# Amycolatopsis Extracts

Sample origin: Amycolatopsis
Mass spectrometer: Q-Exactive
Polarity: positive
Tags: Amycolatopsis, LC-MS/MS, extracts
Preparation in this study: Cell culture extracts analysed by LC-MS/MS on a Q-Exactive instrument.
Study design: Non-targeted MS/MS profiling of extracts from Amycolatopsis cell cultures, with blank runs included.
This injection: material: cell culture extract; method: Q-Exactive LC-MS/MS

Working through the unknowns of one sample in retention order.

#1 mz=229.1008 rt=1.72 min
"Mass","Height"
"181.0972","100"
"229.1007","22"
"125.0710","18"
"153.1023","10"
[M+H]+ of C10H16N2O2S; a weak lead is cyclo(methionylpropyl), CSCCC1NC(=O)C2CCCN2C1=O or something close to it. Confidence 0.59.
Ranked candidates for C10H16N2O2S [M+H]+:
cyclo(methionylpropyl), CSCCC1NC(=O)C2CCCN2C1=O: 0.59
other: 0.41
Assigned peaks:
229.1007 C10H17N2O2S+ precursor
181.0972 C9H13N2O2+ (CH4S lost)
153.1023 C8H13N2O+ (C2H4OS lost)
125.0710 C6H9N2O+ (C4H8OS lost)

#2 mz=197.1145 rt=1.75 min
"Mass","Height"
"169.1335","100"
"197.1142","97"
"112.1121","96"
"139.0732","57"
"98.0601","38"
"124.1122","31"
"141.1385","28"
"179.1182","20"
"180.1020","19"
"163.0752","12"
Tentative composition C9H18NaO3+. This spectrum alone may not be enough to confirm it.

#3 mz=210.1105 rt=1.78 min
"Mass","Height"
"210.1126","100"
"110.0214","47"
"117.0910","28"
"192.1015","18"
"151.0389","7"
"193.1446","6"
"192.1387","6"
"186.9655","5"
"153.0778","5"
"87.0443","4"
Small ions: 87.0443 C4H7O2+.

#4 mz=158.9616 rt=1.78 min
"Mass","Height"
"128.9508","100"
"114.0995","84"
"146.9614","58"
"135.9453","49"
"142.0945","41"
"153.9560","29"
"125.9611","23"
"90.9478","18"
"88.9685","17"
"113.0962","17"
Likely inorganic or metal-containing ion. Confidence 0.80.

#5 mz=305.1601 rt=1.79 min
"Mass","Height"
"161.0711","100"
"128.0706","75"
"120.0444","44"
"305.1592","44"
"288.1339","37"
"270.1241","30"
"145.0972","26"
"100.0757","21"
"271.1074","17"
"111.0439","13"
Tentative composition C15H21N4O3+. Confidence 0.69.
Assigned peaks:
305.1592 C15H21N4O3+ precursor
288.1339 C15H18N3O3+ (NH3 lost)
270.1241 C15H16N3O2+ (H2O + NH3 lost)
161.0711 C9H9N2O+ (C6H12N2O2 lost)
145.0972 C6H13N2O2+ (C9H8N2O lost)
128.0706 C6H10NO2+ (C9H11N3O lost)
120.0444 C7H6NO+ (C8H15N3O2 lost)
111.0439 C6H7O2+ (C9H14N4O lost)
100.0757 C5H10NO+

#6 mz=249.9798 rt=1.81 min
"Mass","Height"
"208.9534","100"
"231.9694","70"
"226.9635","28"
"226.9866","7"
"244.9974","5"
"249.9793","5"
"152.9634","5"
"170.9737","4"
Losses from the precursor: H2O to 231.9694.

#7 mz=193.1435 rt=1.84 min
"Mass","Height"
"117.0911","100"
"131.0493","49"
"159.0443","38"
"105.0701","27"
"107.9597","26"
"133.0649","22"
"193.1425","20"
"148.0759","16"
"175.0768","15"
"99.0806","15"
C9H21O4+; most likely C9H20O4 as [M+H]+. No structure assigned. Some main peaks are unassigned, so the spectrum may be mixed.

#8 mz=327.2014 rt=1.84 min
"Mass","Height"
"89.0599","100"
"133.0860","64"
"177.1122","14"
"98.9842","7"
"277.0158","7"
[M+H]+ of C14H30O8, probably heptaethylene glycol, OCCOCCOCCOCCOCCOCCOCCO. Likely class: Organooxygen compounds. Confidence 0.80.
Ranked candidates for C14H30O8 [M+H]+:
heptaethylene glycol, OCCOCCOCCOCCOCCOCCOCCO: 0.80
other: 0.20
Assigned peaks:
177.1122 C8H17O4+ (C6H14O4 lost)
133.0860 C6H13O3+ (C8H18O5 lost)
89.0599 C4H9O2+

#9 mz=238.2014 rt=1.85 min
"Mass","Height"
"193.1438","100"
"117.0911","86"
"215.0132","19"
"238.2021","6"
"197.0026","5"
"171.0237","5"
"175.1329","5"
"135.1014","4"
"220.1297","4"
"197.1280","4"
Tentative composition C11H28NO4+. Likely class: Organooxygen compounds. Confidence 0.67.
Ranked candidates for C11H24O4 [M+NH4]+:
1-[1-(1-ethoxypropan-2-yloxy)propan-2-yloxy]propan-2-ol, CCOCC(C)OCC(C)OCC(C)O: 0.12
3-[3-(3-ethoxypropoxy)propoxy]propan-1-ol, CCOCCCOCCCOCCCO: 0.05
other: 0.83
Assigned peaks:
238.2021 C11H28NO4+ precursor
193.1438 C9H21O4+ (C2H7N lost)
175.1329 C9H19O3+ (C2H9NO lost)
117.0911 C6H13O2+ (C5H15NO2 lost)

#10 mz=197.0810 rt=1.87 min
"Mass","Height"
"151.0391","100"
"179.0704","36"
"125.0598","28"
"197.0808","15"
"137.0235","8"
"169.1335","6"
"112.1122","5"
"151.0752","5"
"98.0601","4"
Tentatively beta-Hydroxypropiovanillone, COc1cc(C(=O)CCO)ccc1O (C10H12O4, [M+H]+). Likely class: Organooxygen compounds. Confidence 0.58.
Ranked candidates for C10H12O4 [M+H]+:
beta-Hydroxypropiovanillone, COc1cc(C(=O)CCO)ccc1O: 0.58
3-hydroxy-1-(3-hydroxy-4-methoxyphenyl)propan-1-one, COc1ccc(C(=O)CCO)cc1O: 0.03
other: 0.39
Assigned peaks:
197.0808 C10H13O4+ precursor
179.0704 C10H11O3+ (H2O lost)
151.0752 C9H11O2+ (CH2O2 lost)
151.0391 C8H7O3+ (C2H6O lost)
137.0235 C7H5O3+ (C3H8O lost)
125.0598 C7H9O2+ (C3H4O2 lost)

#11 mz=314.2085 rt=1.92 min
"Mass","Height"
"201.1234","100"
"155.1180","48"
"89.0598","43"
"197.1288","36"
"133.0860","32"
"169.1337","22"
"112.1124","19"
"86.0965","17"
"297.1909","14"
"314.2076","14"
C15H28N3O4+; most likely C15H27N3O4 as [M+H]+. No structure assigned. Confidence 0.75.
Ranked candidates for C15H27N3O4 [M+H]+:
CC(C)CC(N)C(=O)N1CCC(C(=O)NC(C)C(=O)O)CC1: 0.11
other: 0.89
Assigned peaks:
314.2076 C15H28N3O4+ precursor
201.1234 C9H17N2O3+ (C6H11NO lost)
197.1288 C10H17N2O2+ (C5H11NO2 lost)
169.1337 C9H17N2O+ (C6H11NO3 lost)
155.1180 C8H15N2O+ (C7H13NO3 lost)
112.1124 C7H14N+
86.0965 C5H12N+

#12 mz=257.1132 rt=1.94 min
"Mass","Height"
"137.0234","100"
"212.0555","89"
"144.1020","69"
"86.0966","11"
Tentative composition C11H17N2O5+. Confidence 0.83.
Assigned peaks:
212.0555 C9H10NO5+ (C2H7N lost)
144.1020 C7H14NO2+ (C4H3NO3 lost)
137.0234 C7H5O3+ (C4H12N2O2 lost)
86.0966 C5H12N+ (C6H5NO5 lost)

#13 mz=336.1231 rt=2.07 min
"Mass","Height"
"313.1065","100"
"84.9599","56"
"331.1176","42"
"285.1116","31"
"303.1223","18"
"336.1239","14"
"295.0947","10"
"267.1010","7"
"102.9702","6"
Likely calcium adduct ion: CaC14H22N3O4+. Confidence 0.66.

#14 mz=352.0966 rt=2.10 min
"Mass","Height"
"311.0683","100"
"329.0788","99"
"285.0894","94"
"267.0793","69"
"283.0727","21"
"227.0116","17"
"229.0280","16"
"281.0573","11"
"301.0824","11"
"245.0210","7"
Likely iron adduct ion: FeC14H22N3O4+. A better scan would help confirm this. Confidence 0.83.

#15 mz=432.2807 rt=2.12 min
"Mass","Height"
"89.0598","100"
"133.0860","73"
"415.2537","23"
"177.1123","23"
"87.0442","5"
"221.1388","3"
[M+NH4]+ of C18H38O10, probably Nonaethylene glycol, OCCOCCOCCOCCOCCOCCOCCOCCOCCO. Likely class: Organooxygen compounds. Confidence 0.88.
Ranked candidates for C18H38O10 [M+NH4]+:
Nonaethylene glycol, OCCOCCOCCOCCOCCOCCOCCOCCOCCO: 0.88
other: 0.12
Assigned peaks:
415.2537 C18H39O10+ (NH3 lost)
177.1123 C8H17O4+
133.0860 C6H13O3+
89.0598 C4H9O2+
87.0442 C4H7O2+
